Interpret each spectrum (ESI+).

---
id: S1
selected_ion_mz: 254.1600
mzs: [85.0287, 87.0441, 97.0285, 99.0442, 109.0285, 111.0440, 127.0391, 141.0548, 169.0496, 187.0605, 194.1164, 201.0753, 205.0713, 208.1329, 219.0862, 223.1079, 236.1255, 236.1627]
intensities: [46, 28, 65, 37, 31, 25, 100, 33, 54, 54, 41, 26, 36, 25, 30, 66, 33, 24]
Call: Ion formula probably C10H24NO6+. This spectrum alone may not be enough to confirm it. (p = 0.76). Retention 1.0 min.
Peaks:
  141.0548 = C7H9O3+
  127.0391 = C6H7O3+
  111.0440 = C6H7O2+
  109.0285 = C6H5O2+
  99.0442 = C5H7O2+
  97.0285 = C5H5O2+
  87.0441 = C4H7O2+
  85.0287 = C4H5O2+
Structure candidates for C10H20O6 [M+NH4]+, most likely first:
  O=CCOCCOCCOCCOCCO: 18%
  OCCOCCOCCOCC1OCCO1 (in silico): 6%
  other: 76%

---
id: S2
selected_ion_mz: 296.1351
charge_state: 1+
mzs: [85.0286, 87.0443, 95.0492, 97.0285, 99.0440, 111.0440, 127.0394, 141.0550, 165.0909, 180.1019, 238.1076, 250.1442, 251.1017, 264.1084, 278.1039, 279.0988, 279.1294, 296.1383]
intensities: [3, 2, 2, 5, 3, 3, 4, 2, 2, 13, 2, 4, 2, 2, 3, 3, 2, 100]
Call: Neutral losses: CH4O to 264.1084. Fragments with one fitting formula: 111.0440 C6H7O2+, 99.0440 C5H7O2+, 95.0492 C6H7O+, 87.0443 C4H7O2+, 85.0286 C4H5O2+. No confident formula. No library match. Retention 1.1 min.

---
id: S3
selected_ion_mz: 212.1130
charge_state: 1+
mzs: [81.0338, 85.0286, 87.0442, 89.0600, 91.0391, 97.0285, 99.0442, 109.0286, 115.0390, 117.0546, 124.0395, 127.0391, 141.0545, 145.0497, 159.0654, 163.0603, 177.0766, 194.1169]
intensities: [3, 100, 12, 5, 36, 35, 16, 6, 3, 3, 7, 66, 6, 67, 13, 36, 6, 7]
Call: Tentatively Methyl beta-galactoside, COC1OC(CO)C(O)C(O)C1O or a related isomer (C7H14O6, [M+NH4]+). (p = 0.50). Retention 0.8 min.
Peaks:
  177.0766 = C7H13O5+ (H2O + NH3 lost)
  163.0603 = C6H11O5+ (CH7NO lost)
  159.0654 = C7H11O4+ (2 H2O + NH3 lost)
  145.0497 = C6H9O4+ (CH9NO2 lost)
  141.0545 = C7H9O3+ (H9NO3 lost)
  127.0391 = C6H7O3+ (CH11NO3 lost)
  109.0286 = C6H5O2+
  99.0442 = C5H7O2+
  97.0285 = C5H5O2+
  91.0391 = C3H7O3+
  89.0600 = C4H9O2+
  87.0442 = C4H7O2+
  85.0286 = C4H5O2+
Structure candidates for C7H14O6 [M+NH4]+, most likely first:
  Methyl beta-galactoside, COC1OC(CO)C(O)C(O)C1O: 50%
  1-(5-hydroxy-4-methoxy-1,3-dioxan-2-yl)ethane-1,2-diol, COC1OC(C(O)CO)OCC1O: 11%
  other: 39%

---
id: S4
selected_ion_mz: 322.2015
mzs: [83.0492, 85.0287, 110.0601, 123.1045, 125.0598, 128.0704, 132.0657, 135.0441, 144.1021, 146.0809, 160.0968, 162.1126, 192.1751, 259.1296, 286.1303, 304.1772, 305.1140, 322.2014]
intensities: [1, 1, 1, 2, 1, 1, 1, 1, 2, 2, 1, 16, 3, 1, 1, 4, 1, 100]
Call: Likely formula C18H27NO4 ([M+H]+, ion C18H28NO4+). This scan alone may not settle the call. (p = 0.70). Retention 0.8 min.
Peaks:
  322.2014 = C18H28NO4+ precursor
  192.1751 = C13H22N+
  162.1126 = C7H16NO3+
  160.0968 = C7H14NO3+
  146.0809 = C6H12NO3+
  144.1021 = C7H14NO2+
  135.0441 = C8H7O2+
  132.0657 = C5H10NO3+
  128.0704 = C6H10NO2+
  125.0598 = C7H9O2+
  110.0601 = C6H8NO+
  85.0287 = C4H5O2+
  83.0492 = C5H7O+

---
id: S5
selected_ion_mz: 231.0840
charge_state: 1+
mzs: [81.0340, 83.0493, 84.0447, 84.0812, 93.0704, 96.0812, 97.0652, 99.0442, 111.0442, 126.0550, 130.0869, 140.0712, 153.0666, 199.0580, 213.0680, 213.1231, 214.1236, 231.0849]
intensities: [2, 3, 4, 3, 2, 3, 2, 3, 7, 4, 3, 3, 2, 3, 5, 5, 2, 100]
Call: Neutral losses: CH4O to 199.0580. Fragments with one fitting formula: 140.0712 C7H10NO2+, 126.0550 C6H8NO2+, 96.0812 C6H10N+, 93.0704 C7H9+, 84.0812 C5H10N+, 84.0447 C4H6NO+, 81.0340 C5H5O+. Commonly read as 84.0812 (lysine or pipecolate immonium), 84.0447 (glutamate or glutamine fragment), though other structures fit. No confident formula. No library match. Retention 1.0 min.

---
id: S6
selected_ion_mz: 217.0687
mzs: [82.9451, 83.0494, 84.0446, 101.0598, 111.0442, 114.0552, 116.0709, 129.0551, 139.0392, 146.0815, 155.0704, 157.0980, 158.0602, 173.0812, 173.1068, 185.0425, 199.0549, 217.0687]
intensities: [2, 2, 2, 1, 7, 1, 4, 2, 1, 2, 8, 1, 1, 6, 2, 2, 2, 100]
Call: Neutral losses: CH4O to 185.0425. Fragments with one fitting formula: 114.0552 C5H8NO2+, 101.0598 C5H9O2+, 84.0446 C4H6NO+. Commonly read as 84.0446 (glutamate or glutamine fragment), though other structures fit. No confident formula. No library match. Retention 0.8 min.

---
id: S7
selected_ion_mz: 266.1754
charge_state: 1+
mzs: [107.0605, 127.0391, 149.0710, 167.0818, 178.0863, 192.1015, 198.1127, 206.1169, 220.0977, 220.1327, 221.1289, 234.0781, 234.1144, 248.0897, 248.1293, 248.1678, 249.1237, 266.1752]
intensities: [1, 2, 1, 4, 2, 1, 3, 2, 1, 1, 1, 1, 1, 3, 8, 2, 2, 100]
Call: Ion formula probably C15H24NO3+. Retention 0.7 min.

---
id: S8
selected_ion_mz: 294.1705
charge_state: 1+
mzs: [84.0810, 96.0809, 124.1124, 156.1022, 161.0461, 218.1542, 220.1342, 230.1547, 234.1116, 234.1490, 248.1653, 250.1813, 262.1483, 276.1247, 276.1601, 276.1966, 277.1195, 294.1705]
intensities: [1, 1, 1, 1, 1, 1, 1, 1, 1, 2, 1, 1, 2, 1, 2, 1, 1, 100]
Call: Ion formula probably C16H24NO4+. This scan alone may not settle the call. (p = 0.80). Retention 0.7 min.
Peaks:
  294.1705 = C16H24NO4+ precursor
  276.1601 = C16H22NO3+ (H2O lost)
  250.1813 = C15H24NO2+ (CO2 lost)
  248.1653 = C15H22NO2+ (CH2O2 lost)
  234.1490 = C14H20NO2+ (C2H4O2 lost)
  230.1547 = C15H20NO+ (CH2O2 + H2O lost)
  220.1342 = C13H18NO2+ (C3H6O2 lost)
  218.1542 = C14H20NO+ (C2H4O3 lost)
  156.1022 = C8H14NO2+
  124.1124 = C8H14N+
  96.0809 = C6H10N+
  84.0810 = C5H10N+

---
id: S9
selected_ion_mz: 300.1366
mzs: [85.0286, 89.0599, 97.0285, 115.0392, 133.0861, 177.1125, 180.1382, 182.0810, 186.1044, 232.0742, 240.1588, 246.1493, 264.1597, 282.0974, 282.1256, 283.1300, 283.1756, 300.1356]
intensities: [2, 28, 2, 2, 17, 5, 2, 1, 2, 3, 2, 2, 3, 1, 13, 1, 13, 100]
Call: Neutral losses: H2O to 282.1256, HCl to 264.1597, C5H8 to 232.0742. Fragments with one fitting formula: 133.0861 C6H13O3+, 115.0392 C5H7O3+, 97.0285 C5H5O2+, 89.0599 C4H9O2+, 85.0286 C4H5O2+. Commonly read as 133.0861 (polyethylene glycol unit), 89.0599 (polyethylene glycol unit), though other structures fit. No confident formula. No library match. Retention 0.7 min.

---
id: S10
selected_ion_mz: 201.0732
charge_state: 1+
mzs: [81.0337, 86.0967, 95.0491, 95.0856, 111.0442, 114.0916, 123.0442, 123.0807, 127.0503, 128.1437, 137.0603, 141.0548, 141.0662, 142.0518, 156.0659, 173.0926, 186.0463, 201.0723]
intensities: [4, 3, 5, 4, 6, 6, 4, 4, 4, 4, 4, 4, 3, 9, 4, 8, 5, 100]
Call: Fragments with one fitting formula: 156.0659 C7H10NO3+, 141.0662 C6H9N2O2+, 127.0503 C5H7N2O2+. No confident formula. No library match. Retention 1.0 min.

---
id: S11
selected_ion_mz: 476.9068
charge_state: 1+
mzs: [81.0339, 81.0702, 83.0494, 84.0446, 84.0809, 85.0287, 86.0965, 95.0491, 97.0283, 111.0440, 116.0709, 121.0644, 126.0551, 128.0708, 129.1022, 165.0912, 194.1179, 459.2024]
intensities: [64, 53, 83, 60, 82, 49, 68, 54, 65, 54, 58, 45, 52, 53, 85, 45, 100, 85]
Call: Likely inorganic or metal-containing ion. This scan alone may not settle the call. (p = 0.78). Retention 0.7 min.

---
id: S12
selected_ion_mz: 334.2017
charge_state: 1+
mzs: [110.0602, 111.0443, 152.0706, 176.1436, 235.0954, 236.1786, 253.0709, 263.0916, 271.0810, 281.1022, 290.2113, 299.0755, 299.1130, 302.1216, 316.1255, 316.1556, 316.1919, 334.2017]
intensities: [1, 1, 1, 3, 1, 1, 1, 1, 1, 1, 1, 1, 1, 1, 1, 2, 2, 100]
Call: Ion formula probably C19H28NO4+. (p = 0.76). Retention 0.7 min.
Peaks:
  334.2017 = C19H28NO4+ precursor
  316.1919 = C19H26NO3+ (H2O lost)
  290.2113 = C18H28NO2+ (CO2 lost)
  176.1436 = C12H18N+
  152.0706 = C8H10NO2+
  111.0443 = C6H7O2+
  110.0602 = C6H8NO+

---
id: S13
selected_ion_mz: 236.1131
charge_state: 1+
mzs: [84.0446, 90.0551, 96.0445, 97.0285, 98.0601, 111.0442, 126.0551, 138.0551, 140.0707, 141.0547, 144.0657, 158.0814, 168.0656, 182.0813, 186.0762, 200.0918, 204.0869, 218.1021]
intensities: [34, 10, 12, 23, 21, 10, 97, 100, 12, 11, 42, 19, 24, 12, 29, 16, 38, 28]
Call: [M+H]+ of C9H17NO6; probably Methyl 2-acetamido-2-deoxy-glucopyranoside, COC1OC(CO)C(O)C(O)C1NC(C)=O or a near isomer. (p = 0.77). Retention 0.9 min.
Peaks:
  218.1021 = C9H16NO5+ (H2O lost)
  204.0869 = C8H14NO5+ (CH4O lost)
  200.0918 = C9H14NO4+ (2 H2O lost)
  186.0762 = C8H12NO4+ (CH6O2 lost)
  182.0813 = C9H12NO3+ (3 H2O lost)
  168.0656 = C8H10NO3+ (CH8O3 lost)
  158.0814 = C7H12NO3+ (C2H6O3 lost)
  144.0657 = C6H10NO3+ (C3H8O3 lost)
  141.0547 = C7H9O3+ (C2H9NO3 lost)
  140.0707 = C7H10NO2+ (C2H8O4 lost)
  138.0551 = C7H8NO2+ (C2H10O4 lost)
  126.0551 = C6H8NO2+
  111.0442 = C6H7O2+
  98.0601 = C5H8NO+
  97.0285 = C5H5O2+
  96.0445 = C5H6NO+
  90.0551 = C3H8NO2+
  84.0446 = C4H6NO+

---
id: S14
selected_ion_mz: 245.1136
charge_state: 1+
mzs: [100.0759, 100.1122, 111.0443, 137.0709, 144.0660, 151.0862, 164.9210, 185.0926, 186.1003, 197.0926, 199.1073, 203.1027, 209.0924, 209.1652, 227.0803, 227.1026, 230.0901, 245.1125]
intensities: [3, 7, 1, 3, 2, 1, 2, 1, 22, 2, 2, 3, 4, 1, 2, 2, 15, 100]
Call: [M+H]+ of C10H16N2O5, probably Palythine, COC1=C(NCC(=O)O)CC(O)(CO)CC1=N. (p = 0.75). Retention 0.7 min.
Peaks:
  245.1125 = C10H17N2O5+ precursor
  230.0901 = C9H14N2O5+•
  227.1026 = C10H15N2O4+ (H2O lost)
  209.0924 = C10H13N2O3+ (2 H2O lost)
  203.1027 = C8H15N2O4+ (C2H2O lost)
  199.1073 = C9H15N2O3+ (CH2O2 lost)
  197.0926 = C9H13N2O3+ (CH4O2 lost)
  185.0926 = C8H13N2O3+ from *NC1=C(OC)C(=N)CC(O)(CO)C1
  151.0862 = C8H11N2O+ (C2H6O4 lost)
  144.0660 = C6H10NO3+
  137.0709 = C7H9N2O+
  111.0443 = C6H7O2+
  100.1122 = C6H14N+
  100.0759 = C5H10NO+
Structure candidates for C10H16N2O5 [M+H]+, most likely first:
  Palythine, COC1=C(NCC(=O)O)CC(O)(CO)CC1=N: 75%
  other: 25%

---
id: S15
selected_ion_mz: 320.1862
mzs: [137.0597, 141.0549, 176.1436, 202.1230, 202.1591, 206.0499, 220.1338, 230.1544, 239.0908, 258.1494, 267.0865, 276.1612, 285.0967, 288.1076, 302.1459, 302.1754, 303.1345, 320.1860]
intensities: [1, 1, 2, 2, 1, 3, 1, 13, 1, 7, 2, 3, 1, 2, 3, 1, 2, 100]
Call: Ion formula probably C18H26NO4+. (p = 0.85). Retention 0.8 min.
Peaks:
  320.1860 = C18H26NO4+ precursor
  302.1754 = C18H24NO3+ (H2O lost)
  258.1494 = C16H20NO2+ (C2H6O2 lost)
  230.1544 = C15H20NO+ (C3H6O3 lost)
  220.1338 = C13H18NO2+
  202.1591 = C14H20N+
  202.1230 = C13H16NO+
  176.1436 = C12H18N+
  141.0549 = C7H9O3+
  137.0597 = C8H9O2+

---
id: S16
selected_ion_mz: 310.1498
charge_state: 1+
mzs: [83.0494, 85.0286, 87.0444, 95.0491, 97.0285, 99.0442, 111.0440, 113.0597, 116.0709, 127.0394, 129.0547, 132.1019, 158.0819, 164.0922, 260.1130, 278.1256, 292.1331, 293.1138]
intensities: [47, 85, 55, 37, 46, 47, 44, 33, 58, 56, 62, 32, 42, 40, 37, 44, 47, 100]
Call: Likely formula C12H23NO8 ([M+H]+, ion C12H24NO8+). This scan alone may not settle the call. (p = 0.91). Retention 0.9 min.
Peaks:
  260.1130 = C11H18NO6+ (CH6O2 lost)
  164.0922 = C6H14NO4+
  158.0819 = C7H12NO3+
  132.1019 = C6H14NO2+
  129.0547 = C6H9O3+
  127.0394 = C6H7O3+
  116.0709 = C5H10NO2+
  113.0597 = C6H9O2+
  111.0440 = C6H7O2+
  99.0442 = C5H7O2+
  97.0285 = C5H5O2+
  95.0491 = C6H7O+
  87.0444 = C4H7O2+
  85.0286 = C4H5O2+
  83.0494 = C5H7O+

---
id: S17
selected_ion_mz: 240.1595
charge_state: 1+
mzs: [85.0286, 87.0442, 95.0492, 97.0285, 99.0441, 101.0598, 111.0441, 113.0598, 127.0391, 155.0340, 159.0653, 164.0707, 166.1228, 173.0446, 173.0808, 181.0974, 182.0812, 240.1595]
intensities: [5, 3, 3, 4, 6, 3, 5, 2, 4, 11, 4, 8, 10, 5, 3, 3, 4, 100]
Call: Fragments with one fitting formula: 166.1228 C10H16NO+, 127.0391 C6H7O3+, 113.0598 C6H9O2+, 111.0441 C6H7O2+, 101.0598 C5H9O2+, 99.0441 C5H7O2+, 97.0285 C5H5O2+, 95.0492 C6H7O+, 87.0442 C4H7O2+, 85.0286 C4H5O2+. No confident formula. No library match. Retention 1.0 min.

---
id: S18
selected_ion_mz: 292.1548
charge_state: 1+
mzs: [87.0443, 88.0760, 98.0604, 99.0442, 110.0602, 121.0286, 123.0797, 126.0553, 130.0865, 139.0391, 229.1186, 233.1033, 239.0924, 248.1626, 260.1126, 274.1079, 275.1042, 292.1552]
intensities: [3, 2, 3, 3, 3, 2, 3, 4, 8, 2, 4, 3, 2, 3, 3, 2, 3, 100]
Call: Ion formula probably C16H22NO4+. (p = 0.59). Retention 0.8 min.
Peaks:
  292.1552 = C16H22NO4+ precursor
  139.0391 = C7H7O3+
  130.0865 = C6H12NO2+
  126.0553 = C6H8NO2+
  123.0797 = C8H11O+
  121.0286 = C7H5O2+
  110.0602 = C6H8NO+
  99.0442 = C5H7O2+
  98.0604 = C5H8NO+
  88.0760 = C4H10NO+
  87.0443 = C4H7O2+

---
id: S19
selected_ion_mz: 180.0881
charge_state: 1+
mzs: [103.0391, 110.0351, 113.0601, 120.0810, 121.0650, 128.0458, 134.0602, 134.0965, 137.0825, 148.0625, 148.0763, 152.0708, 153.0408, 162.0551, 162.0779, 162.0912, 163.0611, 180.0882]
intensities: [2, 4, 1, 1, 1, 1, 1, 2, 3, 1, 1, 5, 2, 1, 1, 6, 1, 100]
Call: Likely formula C7H9N5O ([M+H]+, ion C7H10N5O+). Retention 1.1 min.

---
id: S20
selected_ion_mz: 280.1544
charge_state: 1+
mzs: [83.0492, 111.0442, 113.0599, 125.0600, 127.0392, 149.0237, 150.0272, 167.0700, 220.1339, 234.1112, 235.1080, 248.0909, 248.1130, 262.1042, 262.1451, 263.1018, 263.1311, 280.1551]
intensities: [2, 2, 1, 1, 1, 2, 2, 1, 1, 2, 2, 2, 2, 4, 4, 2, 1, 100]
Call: Ion formula probably C15H22NO4+. (p = 0.82). Retention 1.2 min.
Peaks:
  280.1551 = C15H22NO4+ precursor
  220.1339 = C13H18NO2+ (C2H4O2 lost)
  167.0700 = C9H11O3+
  149.0237 = C8H5O3+
  127.0392 = C6H7O3+
  125.0600 = C7H9O2+
  113.0599 = C6H9O2+
  111.0442 = C6H7O2+
  83.0492 = C5H7O+

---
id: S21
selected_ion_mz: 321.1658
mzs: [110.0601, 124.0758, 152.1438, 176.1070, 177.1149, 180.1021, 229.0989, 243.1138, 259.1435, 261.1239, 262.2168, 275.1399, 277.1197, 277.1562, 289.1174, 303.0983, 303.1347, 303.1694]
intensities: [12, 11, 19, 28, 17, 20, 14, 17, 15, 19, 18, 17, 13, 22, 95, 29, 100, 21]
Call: The ion is C13H25N2O7+. This scan alone may not settle the call. Retention 0.7 min.

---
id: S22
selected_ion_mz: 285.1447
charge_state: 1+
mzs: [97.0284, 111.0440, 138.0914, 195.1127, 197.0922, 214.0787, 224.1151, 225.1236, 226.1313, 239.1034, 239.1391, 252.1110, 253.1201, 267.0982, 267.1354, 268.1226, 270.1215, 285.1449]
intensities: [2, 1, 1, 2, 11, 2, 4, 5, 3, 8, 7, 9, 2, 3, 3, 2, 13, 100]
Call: [M+H]+ of C13H20N2O5, probably Palythene, CC=CNC1=C(OC)C(=NCC(=O)O)CC(O)(CO)C1. (p = 0.73). Retention 0.9 min.
Peaks:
  285.1449 = C13H21N2O5+ precursor
  270.1215 = C12H18N2O5+•
  252.1110 = C12H16N2O4+•
  239.1391 = C12H19N2O3+ (CH2O2 lost)
  239.1034 = C11H15N2O4+ (C2H6O lost)
  226.1313 = C11H18N2O3+•
  225.1236 = C11H17N2O3+ from *N=C1CC(O)(CO)CC(NC=CC)=C1OC
  224.1151 = C11H16N2O3+•
  197.0922 = C9H13N2O3+ (C4H8O2 lost)
  195.1127 = C10H15N2O2+ (C3H6O3 lost)
  138.0914 = C8H12NO+
  111.0440 = C6H7O2+
  97.0284 = C5H5O2+
Structure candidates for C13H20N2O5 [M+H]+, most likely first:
  Palythene, CC=CNC1=C(OC)C(=NCC(=O)O)CC(O)(CO)C1: 73%
  other: 27%

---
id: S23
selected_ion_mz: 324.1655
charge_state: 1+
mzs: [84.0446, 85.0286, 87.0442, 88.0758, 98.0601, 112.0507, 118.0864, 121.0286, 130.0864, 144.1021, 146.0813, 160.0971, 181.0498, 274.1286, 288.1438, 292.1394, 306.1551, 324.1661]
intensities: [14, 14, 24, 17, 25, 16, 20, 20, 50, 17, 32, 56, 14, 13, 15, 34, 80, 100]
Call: The ion is C13H26NO8+. This scan alone may not settle the call. (p = 0.97). Retention 0.9 min.
Peaks:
  324.1661 = C13H26NO8+ precursor
  306.1551 = C13H24NO7+ (H2O lost)
  292.1394 = C12H22NO7+ (CH4O lost)
  288.1438 = C13H22NO6+ (2 H2O lost)
  274.1286 = C12H20NO6+ (CH6O2 lost)
  160.0971 = C7H14NO3+
  146.0813 = C6H12NO3+
  144.1021 = C7H14NO2+
  130.0864 = C6H12NO2+
  121.0286 = C7H5O2+
  118.0864 = C5H12NO2+
  98.0601 = C5H8NO+
  88.0758 = C4H10NO+
  87.0442 = C4H7O2+
  85.0286 = C4H5O2+
  84.0446 = C4H6NO+

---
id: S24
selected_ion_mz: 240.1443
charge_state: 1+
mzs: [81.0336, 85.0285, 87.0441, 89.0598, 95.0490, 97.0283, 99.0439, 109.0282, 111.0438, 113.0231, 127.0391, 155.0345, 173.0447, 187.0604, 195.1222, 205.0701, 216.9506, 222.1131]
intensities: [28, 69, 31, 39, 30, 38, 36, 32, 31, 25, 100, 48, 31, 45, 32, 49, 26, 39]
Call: Ion formula probably C9H22NO6+. This spectrum alone may not be enough to confirm it. (p = 0.80). Retention 0.9 min.
Peaks:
  195.1222 = C8H19O5+ (CH3NO lost)
  127.0391 = C6H7O3+
  113.0231 = C5H5O3+
  111.0438 = C6H7O2+
  109.0282 = C6H5O2+
  99.0439 = C5H7O2+
  97.0283 = C5H5O2+
  95.0490 = C6H7O+
  89.0598 = C4H9O2+
  87.0441 = C4H7O2+
  85.0285 = C4H5O2+
  81.0336 = C5H5O+

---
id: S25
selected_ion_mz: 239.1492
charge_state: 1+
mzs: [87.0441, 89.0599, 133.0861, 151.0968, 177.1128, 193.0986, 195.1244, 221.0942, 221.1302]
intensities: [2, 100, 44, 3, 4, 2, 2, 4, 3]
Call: [M+H]+ of C10H22O6, probably pentaethylene glycol, OCCOCCOCCOCCOCCO. (p = 0.84). Retention 0.7 min.
Peaks:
  177.1128 = C8H17O4+ from *CCOCCOCCOCCO
  133.0861 = C6H13O3+ from *CCOCCOCCO
  89.0599 = C4H9O2+ from *CCOCCO
Structure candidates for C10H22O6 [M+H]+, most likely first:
  pentaethylene glycol, OCCOCCOCCOCCOCCO: 84%
  other: 16%

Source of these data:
Source given for the study: Ocean Environmental Samples
Acquired on: Q Exactive
Method: Q Exactive
Study: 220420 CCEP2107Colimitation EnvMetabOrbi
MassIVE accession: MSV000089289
